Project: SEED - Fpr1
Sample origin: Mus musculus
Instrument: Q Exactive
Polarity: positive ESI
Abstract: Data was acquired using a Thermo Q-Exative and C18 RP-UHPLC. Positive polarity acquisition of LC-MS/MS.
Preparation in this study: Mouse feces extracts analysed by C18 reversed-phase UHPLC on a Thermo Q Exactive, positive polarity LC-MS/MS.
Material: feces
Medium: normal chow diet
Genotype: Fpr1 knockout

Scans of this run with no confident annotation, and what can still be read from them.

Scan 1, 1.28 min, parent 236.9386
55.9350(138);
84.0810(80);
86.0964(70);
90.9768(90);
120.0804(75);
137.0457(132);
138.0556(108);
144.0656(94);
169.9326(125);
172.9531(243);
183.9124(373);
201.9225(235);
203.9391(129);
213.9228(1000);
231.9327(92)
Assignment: Likely inorganic or metal-containing ion. (p = 0.80)

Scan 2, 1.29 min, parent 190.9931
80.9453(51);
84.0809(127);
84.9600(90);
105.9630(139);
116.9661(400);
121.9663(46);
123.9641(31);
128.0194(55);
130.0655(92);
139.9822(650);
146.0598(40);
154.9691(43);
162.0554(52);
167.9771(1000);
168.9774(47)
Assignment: Likely inorganic or metal-containing ion. (p = 0.80)

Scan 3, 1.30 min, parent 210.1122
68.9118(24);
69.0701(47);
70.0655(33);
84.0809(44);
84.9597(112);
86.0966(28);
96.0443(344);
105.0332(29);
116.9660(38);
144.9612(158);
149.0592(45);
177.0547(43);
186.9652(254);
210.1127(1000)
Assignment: Tentative composition C11H16NO3+.

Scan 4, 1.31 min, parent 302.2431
65.0947(60);
72.0811(485) = C4H10N+;
84.0808(147) = C5H10N+;
84.9595(99);
86.0964(310) = C5H12N+;
98.0964(153) = C6H12N+;
114.0666(203) = C4H8N3O+;
116.0704(74) = C5H10NO2+;
116.1068(1000) = C6H14NO+;
129.1020(108) = C6H13N2O+;
133.1338(871) = C6H17N2O+;
142.1228(100) = C8H16NO+;
182.8827(70);
237.9070(87);
248.1685(79);
285.1233(360);
302.2433(606) = C15H32N3O3+ (precursor)
Assignment: Tentative composition C15H32N3O3+. This scan alone may not settle the call. (p = 0.82)

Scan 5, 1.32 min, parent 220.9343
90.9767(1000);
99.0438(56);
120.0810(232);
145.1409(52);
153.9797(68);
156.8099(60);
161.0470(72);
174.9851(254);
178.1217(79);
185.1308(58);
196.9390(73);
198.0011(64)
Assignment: Likely inorganic or metal-containing ion. This scan alone may not settle the call. (p = 0.78)

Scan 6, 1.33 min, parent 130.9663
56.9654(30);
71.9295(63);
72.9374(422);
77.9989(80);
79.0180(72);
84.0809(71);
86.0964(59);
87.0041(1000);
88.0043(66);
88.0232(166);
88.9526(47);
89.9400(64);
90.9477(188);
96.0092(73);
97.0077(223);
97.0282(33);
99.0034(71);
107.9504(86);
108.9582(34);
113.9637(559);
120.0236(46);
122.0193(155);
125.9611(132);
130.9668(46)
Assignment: Reads as iron adduct ion (FeC2H5NO2+). (p = 0.97)

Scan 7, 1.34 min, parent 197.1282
56.9653(45);
68.0943(34);
70.0657(31);
72.0810(46) = C4H10N+;
84.0811(329) = C5H10N+;
98.0600(40);
109.0643(130) = C7H9O+ (C3H8N2O lost);
113.9634(76);
126.9553(165);
130.0864(79) = C6H12NO2+ (C4H5N lost);
131.9742(74);
133.9502(73);
134.0964(983) = C9H12N+ (CH5NO2 lost);
137.0600(282) = C8H9O2+ (C2H8N2 lost);
144.9659(63);
149.9623(55);
151.0750(65) = C9H11O2+ (CH6N2 lost);
156.9755(54);
174.9852(1000);
197.1287(543) = C10H17N2O2+ (precursor)
Assignment: Tentative composition C10H17N2O2+. (p = 0.69).
Possible structures for C10H16N2O2 [M+H]+ (probability): alpha-Amino-1H-pyrrole-1-hexanoic acid, NC(CCCCn1cccc1)C(=O)O, p=0.47; other, p=0.53

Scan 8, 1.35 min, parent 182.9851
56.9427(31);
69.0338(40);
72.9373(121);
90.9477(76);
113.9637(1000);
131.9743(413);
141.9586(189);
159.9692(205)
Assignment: Likely inorganic or metal-containing ion. (p = 0.80)

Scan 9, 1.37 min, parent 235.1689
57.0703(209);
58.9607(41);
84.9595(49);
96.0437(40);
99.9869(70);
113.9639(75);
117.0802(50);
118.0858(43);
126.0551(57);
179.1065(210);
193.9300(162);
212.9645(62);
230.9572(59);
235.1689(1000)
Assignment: Likely 3,5-Ditert-butyl-4-hydroxybenzaldehyde, CC(C)(C)c1cc(C=O)cc(C(C)(C)C)c1O (C15H22O2, [M+H]+).

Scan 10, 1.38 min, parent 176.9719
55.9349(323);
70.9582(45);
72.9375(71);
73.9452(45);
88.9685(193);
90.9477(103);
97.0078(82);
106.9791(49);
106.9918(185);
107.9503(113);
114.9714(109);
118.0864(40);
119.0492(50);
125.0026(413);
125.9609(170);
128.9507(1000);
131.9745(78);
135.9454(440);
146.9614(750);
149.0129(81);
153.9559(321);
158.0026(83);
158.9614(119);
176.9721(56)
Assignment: Likely inorganic or metal-containing ion. (p = 0.80)

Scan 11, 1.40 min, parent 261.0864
57.0704(41);
70.0654(95) = C4H8N+;
74.0241(46) = C2H4NO2+;
84.9599(56);
86.0965(37);
136.0761(40) = C8H10NO+;
145.0758(338) = C9H9N2+;
170.0600(683) = C11H8NO+ (C2H5NO3 lost);
171.0632(34);
188.0706(1000) = C11H10NO2+ (C2H3NO2 lost);
189.0741(37);
237.9079(144)
Assignment: Likely O=C(O)C1Cc2c([nH]c3ccccc23)C(C(=O)O)N1 (C13H12N2O4, [M+H]+). (p = 0.72).
Possible structures for C13H12N2O4 [M+H]+ (probability): O=C(O)C1Cc2c([nH]c3ccccc23)C(C(=O)O)N1, p=0.72; other, p=0.28

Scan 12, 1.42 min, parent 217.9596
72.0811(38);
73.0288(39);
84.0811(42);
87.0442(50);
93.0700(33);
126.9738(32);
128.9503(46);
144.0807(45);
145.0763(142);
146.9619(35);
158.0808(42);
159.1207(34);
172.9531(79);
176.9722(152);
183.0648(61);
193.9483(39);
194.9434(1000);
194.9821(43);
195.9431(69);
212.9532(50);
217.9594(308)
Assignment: Likely inorganic or metal-containing ion. (p = 0.80)

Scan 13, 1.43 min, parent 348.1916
63.9087(41);
71.0913(44);
84.0808(224) = C5H10N+;
129.8909(47);
157.0965(58) = C7H13N2O2+;
201.1235(98) = C9H17N2O3+;
285.1587(90) = C17H21N2O2+ (CH5NO2 lost);
303.1698(539) = C17H23N2O3+ (CH3NO lost);
326.0894(52);
348.1912(1000) = C18H26N3O4+ (precursor)
Assignment: Tentative composition C18H26N3O4+. This scan alone may not settle the call. (p = 0.69)

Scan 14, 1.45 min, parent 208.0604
84.9598(297);
102.9703(49);
125.9861(46);
143.9968(119);
149.0599(33);
162.0550(1000) = C9H8NO2+ (CH2O2 lost);
163.0585(63);
184.9694(106);
208.0605(163) = C10H10NO4+ (precursor)
Assignment: Tentative composition C10H10NO4+. Another ion of the same compound would help confirm this. (p = 0.89)

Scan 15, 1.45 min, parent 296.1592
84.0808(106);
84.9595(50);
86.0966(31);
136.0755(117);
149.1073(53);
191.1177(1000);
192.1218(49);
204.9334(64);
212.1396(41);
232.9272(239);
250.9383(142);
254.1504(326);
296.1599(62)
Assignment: Small ions: 149.1073 C9H13N2+, 84.0808 C5H10N+. Tentative formulas, best first: C14H22N3O4+, score 0.17.

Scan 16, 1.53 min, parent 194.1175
58.0656(155) = C3H8N+;
89.0598(17);
107.0491(23) = C7H7O+ (C4H9NO lost);
135.0441(547) = C8H7O2+ (C3H9N lost);
136.0476(30);
148.0393(20);
170.9732(27);
194.1176(1000) = C11H16NO2+ (precursor)
Assignment: Tentatively (4-carboxyphenyl)methyl-trimethylazanium, C[N+](C)(C)Cc1ccc(C(=O)O)cc1 (C11H16NO2, [M]+). (p = 0.56).
Possible structures for C11H16NO2 [M]+ (probability): (4-carboxyphenyl)methyl-trimethylazanium, C[N+](C)(C)Cc1ccc(C(=O)O)cc1, p=0.56; (3-carboxyphenyl)methyl-trimethylazanium, C[N+](C)(C)Cc1cccc(C(=O)O)c1, p=0.06; other, p=0.38

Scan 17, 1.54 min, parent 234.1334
72.0446(60) = C3H6NO+;
85.0649(46) = C5H9O+;
87.0441(35);
88.0393(74) = C3H6NO2+;
90.0550(39);
103.0754(41) = C5H11O2+;
104.0706(1000) = C4H10NO2+;
116.0342(38);
124.0757(52) = C7H10NO+;
130.0499(59) = C5H8NO3+;
142.0863(31);
184.0968(73) = C9H14NO3+ (CH6O2 lost);
198.1125(37);
202.1073(93) = C9H16NO4+ (CH4O lost);
216.1232(115) = C10H18NO4+ (H2O lost);
234.1334(112) = C10H20NO5+ (precursor)
Assignment: Tentatively Methyl pantothenate, COC(=O)CCNC(=O)C(O)C(C)(C)CO (C10H19NO5, [M+H]+). Likely class: Carboxylic acids and derivatives. (p = 0.65).
Possible structures for C10H19NO5 [M+H]+ (probability): Methyl pantothenate, COC(=O)CCNC(=O)C(O)C(C)(C)CO, p=0.65; other, p=0.35

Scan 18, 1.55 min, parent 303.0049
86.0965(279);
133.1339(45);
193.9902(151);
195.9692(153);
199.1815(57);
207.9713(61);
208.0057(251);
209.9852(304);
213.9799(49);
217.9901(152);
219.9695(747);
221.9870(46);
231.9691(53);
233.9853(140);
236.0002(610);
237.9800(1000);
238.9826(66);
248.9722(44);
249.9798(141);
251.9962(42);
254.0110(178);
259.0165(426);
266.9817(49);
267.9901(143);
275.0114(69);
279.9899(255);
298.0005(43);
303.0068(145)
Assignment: Reads as iron adduct ion (FeC12H11N2O4+). (p = 0.75)

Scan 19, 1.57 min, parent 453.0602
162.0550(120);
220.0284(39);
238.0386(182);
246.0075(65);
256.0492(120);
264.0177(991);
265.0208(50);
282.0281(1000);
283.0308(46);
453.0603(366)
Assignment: Tentative formulas, best first: C18H17N2O10S+, score 0.44.
